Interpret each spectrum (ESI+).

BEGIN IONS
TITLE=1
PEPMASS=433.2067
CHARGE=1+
83.0497 70 C5H7O+
111.0443 144 C6H7O2+
127.0754 46 C7H11O2+
129.0546 47 C6H9O3+
155.0701 999 C8H11O3+
156.0735 105
173.0807 211 C8H13O4+
217.1069 149 C10H17O5+
389.1801 71
433.2064 293 precursor
END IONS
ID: [M+H]+ of C20H32O10; best candidate, uncertain: 1,4,7,14,17,20-hexaoxacyclohexacosane-8,13,21,26-tetrone, O=C1CCCCC(=O)OCCOCCOC(=O)CCCCC(=O)OCCOCCO1. Likely class: Carboxylic acids and derivatives. RT = 5.1 min.
Ranked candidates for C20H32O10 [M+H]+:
1,4,7,14,17,20-hexaoxacyclohexacosane-8,13,21,26-tetrone, O=C1CCCCC(=O)OCCOCCOC(=O)CCCCC(=O)OCCOCCO1, p=0.67
not listed, p=0.33

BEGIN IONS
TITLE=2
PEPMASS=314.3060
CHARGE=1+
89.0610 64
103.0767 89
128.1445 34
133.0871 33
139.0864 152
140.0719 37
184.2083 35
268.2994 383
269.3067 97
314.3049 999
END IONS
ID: Tentative composition C19H40NO2+. A better scan would help confirm this. RT = 5.3 min

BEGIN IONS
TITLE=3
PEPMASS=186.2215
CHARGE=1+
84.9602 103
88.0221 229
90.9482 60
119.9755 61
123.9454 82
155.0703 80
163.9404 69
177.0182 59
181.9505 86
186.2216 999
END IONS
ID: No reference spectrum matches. No formula scored well. RT = 5.2 min

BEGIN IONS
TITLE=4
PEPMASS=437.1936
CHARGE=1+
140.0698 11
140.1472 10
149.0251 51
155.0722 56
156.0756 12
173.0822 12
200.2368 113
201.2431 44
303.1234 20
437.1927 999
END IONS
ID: Tentative composition C24H30NaO6+. A better scan would help confirm this. RT = 5.3 min

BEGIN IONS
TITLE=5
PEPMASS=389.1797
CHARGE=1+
83.0496 49 C5H7O+
111.0444 107 C6H7O2+
129.0545 41 C6H9O3+
149.0233 999 C8H5O3+
155.0701 740 C8H11O3+
156.0735 80
167.0338 96 C8H7O4+
173.0807 225 C8H13O4+
217.1069 118 C10H17O5+
389.1800 270 precursor
END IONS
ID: [M+H]+ of C18H28O9; best candidate, uncertain: 1,4,7,14,17-pentaoxacyclotricosane-8,13,18,23-tetrone, O=C1CCCCC(=O)OCCOC(=O)CCCCC(=O)OCCOCCO1. RT = 5.1 min.
Ranked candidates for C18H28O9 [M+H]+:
1,4,7,14,17-pentaoxacyclotricosane-8,13,18,23-tetrone, O=C1CCCCC(=O)OCCOC(=O)CCCCC(=O)OCCOCCO1, p=0.65
not listed, p=0.35

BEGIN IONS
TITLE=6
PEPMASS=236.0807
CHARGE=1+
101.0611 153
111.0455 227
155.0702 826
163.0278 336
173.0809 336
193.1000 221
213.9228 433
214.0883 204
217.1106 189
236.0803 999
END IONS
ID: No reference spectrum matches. No formula scored well. Fragments with one fitting formula: 111.0455 C6H7O2+, 101.0611 C5H9O2+. RT = 5.1 min

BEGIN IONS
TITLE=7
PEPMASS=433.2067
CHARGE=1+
83.0497 68 C5H7O+
111.0443 139 C6H7O2+
127.0754 44 C7H11O2+
129.0546 48 C6H9O3+
155.0701 999 C8H11O3+
156.0734 98
173.0807 216 C8H13O4+
217.1068 156
389.1801 82
433.2064 332 precursor
END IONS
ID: [M+H]+ of C20H32O10; best candidate, uncertain: 1,4,7,14,17,20-hexaoxacyclohexacosane-8,13,21,26-tetrone, O=C1CCCCC(=O)OCCOCCOC(=O)CCCCC(=O)OCCOCCO1. Likely class: Carboxylic acids and derivatives. RT = 5.2 min.
Ranked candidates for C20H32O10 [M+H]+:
1,4,7,14,17,20-hexaoxacyclohexacosane-8,13,21,26-tetrone, O=C1CCCCC(=O)OCCOCCOC(=O)CCCCC(=O)OCCOCCO1, p=0.67
not listed, p=0.33

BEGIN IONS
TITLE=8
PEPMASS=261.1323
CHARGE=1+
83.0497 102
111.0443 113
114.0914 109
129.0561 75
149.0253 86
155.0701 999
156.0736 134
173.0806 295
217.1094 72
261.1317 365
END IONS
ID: Reads as magnesium adduct ion (MgC12H19N3O2+). RT = 5.3 min

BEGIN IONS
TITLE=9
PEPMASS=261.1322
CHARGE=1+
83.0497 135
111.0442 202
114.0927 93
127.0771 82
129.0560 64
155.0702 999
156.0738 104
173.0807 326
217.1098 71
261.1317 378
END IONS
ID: Reads as magnesium adduct ion (MgC12H19N3O2+). RT = 5.2 min

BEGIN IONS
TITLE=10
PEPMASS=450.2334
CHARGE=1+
83.0497 44 C5H7O+
111.0443 125 C6H7O2+
129.0546 41 C6H9O3+
155.0702 999 C8H11O3+
156.0734 99
173.0808 223 C8H13O4+
217.1068 171
389.1802 99 C18H29O9+ (C2H7NO lost)
433.2064 765 C20H33O10+ (NH3 lost)
434.2097 239
END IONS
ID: [M+NH4]+ of C20H32O10, probably 1,4,7,14,17,20-hexaoxacyclohexacosane-8,13,21,26-tetrone, O=C1CCCCC(=O)OCCOCCOC(=O)CCCCC(=O)OCCOCCO1. Likely class: Carboxylic acids and derivatives. RT = 5.3 min.
Ranked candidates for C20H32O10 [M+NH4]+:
1,4,7,14,17,20-hexaoxacyclohexacosane-8,13,21,26-tetrone, O=C1CCCCC(=O)OCCOCCOC(=O)CCCCC(=O)OCCOCCO1, p=0.74
not listed, p=0.26

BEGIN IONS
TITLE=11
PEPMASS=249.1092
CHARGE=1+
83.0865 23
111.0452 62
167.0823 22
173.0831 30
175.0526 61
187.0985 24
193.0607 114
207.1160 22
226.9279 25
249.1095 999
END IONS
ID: Tentative composition C12H18NaO4+. A better scan would help confirm this. RT = 5.2 min

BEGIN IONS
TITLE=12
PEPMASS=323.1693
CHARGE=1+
101.0613 46
111.0443 282 C6H7O2+
129.0547 77 C6H9O3+
155.0701 458 C8H11O3+
173.0808 603 C8H13O4+
174.0842 71
199.0963 73
217.1068 999
218.1105 136
261.1377 47
END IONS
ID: Composition C14H27O8+; not identified further. Likely class: Fatty Acyls. RT = 5.3 min

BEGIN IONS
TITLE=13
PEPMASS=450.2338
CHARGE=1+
83.0496 51 C5H7O+
111.0443 113 C6H7O2+
155.0701 999 C8H11O3+
156.0735 99
173.0807 209 C8H13O4+
217.1069 174 C10H17O5+
389.1800 111
433.2064 789 C20H33O10+ (NH3 lost)
434.2097 229
END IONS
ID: [M+NH4]+ of C20H32O10, probably 1,4,7,14,17,20-hexaoxacyclohexacosane-8,13,21,26-tetrone, O=C1CCCCC(=O)OCCOCCOC(=O)CCCCC(=O)OCCOCCO1. Likely class: Carboxylic acids and derivatives. RT = 5.2 min.
Ranked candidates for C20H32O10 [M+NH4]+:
1,4,7,14,17,20-hexaoxacyclohexacosane-8,13,21,26-tetrone, O=C1CCCCC(=O)OCCOCCOC(=O)CCCCC(=O)OCCOCCO1, p=0.74
not listed, p=0.26

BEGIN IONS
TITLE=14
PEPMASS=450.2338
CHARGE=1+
83.0497 53 C5H7O+
111.0444 124 C6H7O2+
155.0702 999 C8H11O3+
156.0735 95
173.0808 223 C8H13O4+
217.1069 186 C10H17O5+
389.1802 99 C18H29O9+ (C2H7NO lost)
433.2068 750 C20H33O10+ (NH3 lost)
434.2100 210
END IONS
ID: [M+NH4]+ of C20H32O10, probably 1,4,7,14,17,20-hexaoxacyclohexacosane-8,13,21,26-tetrone, O=C1CCCCC(=O)OCCOCCOC(=O)CCCCC(=O)OCCOCCO1. Likely class: Carboxylic acids and derivatives. RT = 5.1 min.
Ranked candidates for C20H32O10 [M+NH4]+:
1,4,7,14,17,20-hexaoxacyclohexacosane-8,13,21,26-tetrone, O=C1CCCCC(=O)OCCOCCOC(=O)CCCCC(=O)OCCOCCO1, p=0.74
not listed, p=0.26

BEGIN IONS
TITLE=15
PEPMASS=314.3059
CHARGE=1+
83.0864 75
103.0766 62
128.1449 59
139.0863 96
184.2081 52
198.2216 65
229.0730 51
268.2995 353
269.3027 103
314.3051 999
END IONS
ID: Tentative composition C19H40NO2+. A better scan would help confirm this. RT = 5.2 min

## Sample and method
Source: Homo sapiens
Acquired on: Q Exactive
Study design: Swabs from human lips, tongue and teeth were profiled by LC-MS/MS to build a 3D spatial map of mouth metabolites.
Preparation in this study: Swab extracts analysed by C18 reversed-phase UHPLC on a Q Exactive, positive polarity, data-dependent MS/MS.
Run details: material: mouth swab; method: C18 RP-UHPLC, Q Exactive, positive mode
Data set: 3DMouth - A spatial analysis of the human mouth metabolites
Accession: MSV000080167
